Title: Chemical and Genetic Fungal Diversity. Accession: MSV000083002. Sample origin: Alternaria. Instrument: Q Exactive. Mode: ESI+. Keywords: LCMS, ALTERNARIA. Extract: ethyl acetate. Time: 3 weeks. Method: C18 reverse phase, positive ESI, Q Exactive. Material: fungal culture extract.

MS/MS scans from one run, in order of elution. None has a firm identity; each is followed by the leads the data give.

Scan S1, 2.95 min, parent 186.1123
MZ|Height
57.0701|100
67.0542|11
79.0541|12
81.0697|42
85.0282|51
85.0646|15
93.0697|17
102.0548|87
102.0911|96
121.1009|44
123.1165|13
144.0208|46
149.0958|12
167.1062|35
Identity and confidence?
Ion C9H16NO3+, likely [M+H]+ of C9H15NO3; structure open. (p = 0.82).
Structure candidates for C9H15NO3 [M+H]+, most likely first: CC(=O)CC(=O)NC(=O)CC(C)C (in silico) (0.07); 2-methyl-N-(3-oxobutanoyl)butanamide, CCC(C)C(=O)NC(=O)CC(C)=O (0.06); N-(3-oxobutanoyl)pentanamide, CCCCC(=O)NC(=O)CC(C)=O (0.04); something else (0.83)
Peaks: 102.0911 C5H12NO+ loss of C4H4O2; 102.0548 C4H8NO2+ loss of C5H8O; 93.0697 C7H9+ loss of C2H7NO3; 85.0646 C5H9O+; 85.0282 C4H5O2+; 81.0697 C6H9+; 79.0541 C6H7+; 67.0542 C5H7+; 57.0701 C4H9+

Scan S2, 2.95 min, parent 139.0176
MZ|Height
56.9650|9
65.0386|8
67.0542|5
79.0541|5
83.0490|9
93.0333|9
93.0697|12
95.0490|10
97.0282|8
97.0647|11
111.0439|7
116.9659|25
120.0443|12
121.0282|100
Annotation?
Small ions: 65.0386 C5H5+.

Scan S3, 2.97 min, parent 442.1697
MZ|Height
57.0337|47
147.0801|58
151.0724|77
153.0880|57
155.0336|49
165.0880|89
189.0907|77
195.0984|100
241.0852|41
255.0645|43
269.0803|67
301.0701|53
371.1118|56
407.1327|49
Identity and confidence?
Tentative composition C20H28NO10+. Another ion of the same compound would help confirm this. (p = 0.90).
Peaks: 407.1327 C20H23O9+ loss of H2O + NH3; 371.1118 C20H19O7+ loss of H9NO3; 241.0852 C15H13O3+; 189.0907 C12H13O2+; 155.0336 C7H7O4+; 147.0801 C10H11O+; 57.0337 C3H5O+

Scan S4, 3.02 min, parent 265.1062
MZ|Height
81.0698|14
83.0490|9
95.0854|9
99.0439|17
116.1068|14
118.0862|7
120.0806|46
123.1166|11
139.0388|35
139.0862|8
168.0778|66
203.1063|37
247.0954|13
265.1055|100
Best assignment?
Neutral losses: H2O to 247.0954. Small ions: 139.0862 C7H11N2O+, 139.0388 C7H7O3+, 123.1166 C9H15+, 120.0806 C8H10N+, 118.0862 C5H12NO2+, 116.1068 C6H14NO+, 99.0439 C5H7O2+, 95.0854 C7H11+, 83.0490 C5H7O+, 81.0698 C6H9+.

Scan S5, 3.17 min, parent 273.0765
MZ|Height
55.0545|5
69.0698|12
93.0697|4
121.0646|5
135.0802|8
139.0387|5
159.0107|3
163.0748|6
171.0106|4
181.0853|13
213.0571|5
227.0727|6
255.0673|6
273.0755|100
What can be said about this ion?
Small ions: 139.0387 C7H7O3+, 135.0802 C9H11O+, 121.0646 C8H9O+, 93.0697 C7H9+, 69.0698 C5H9+, 55.0545 C4H7+.

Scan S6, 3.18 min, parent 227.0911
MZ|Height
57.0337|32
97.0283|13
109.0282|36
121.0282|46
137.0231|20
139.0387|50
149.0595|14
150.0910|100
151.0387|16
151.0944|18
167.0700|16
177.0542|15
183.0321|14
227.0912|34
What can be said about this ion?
Ion C11H15O5+, likely [M+H]+ of C11H14O5; structure open. (p = 0.78).
Peaks: 227.0912 C11H15O5+ (precursor); 177.0542 C10H9O3+ loss of CH6O2; 167.0700 C9H11O3+ loss of C2H4O2; 151.0387 C8H7O3+ loss of C3H8O2; 149.0595 C9H9O2+ loss of C2H6O3; 139.0387 C7H7O3+ loss of C4H8O2; 137.0231 C7H5O3+ loss of C4H10O2; 121.0282 C7H5O2+; 109.0282 C6H5O2+; 97.0283 C5H5O2+; 57.0337 C3H5O+

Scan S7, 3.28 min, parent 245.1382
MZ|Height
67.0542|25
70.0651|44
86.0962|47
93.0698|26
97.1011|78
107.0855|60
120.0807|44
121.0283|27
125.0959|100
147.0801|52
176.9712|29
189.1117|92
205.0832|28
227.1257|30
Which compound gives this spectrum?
Small ions: 125.0959 C8H13O+, 120.0807 C8H10N+, 107.0855 C8H11+, 97.1011 C7H13+, 93.0698 C7H9+, 86.0962 C5H12N+, 70.0651 C4H8N+, 67.0542 C5H7+.

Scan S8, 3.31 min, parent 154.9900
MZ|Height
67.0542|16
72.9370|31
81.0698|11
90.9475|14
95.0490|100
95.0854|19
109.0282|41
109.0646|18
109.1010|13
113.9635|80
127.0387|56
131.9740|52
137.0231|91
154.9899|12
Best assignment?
Reads as iron adduct ion (FeC4H7N2O+). This scan alone may not settle the call. (p = 0.91)
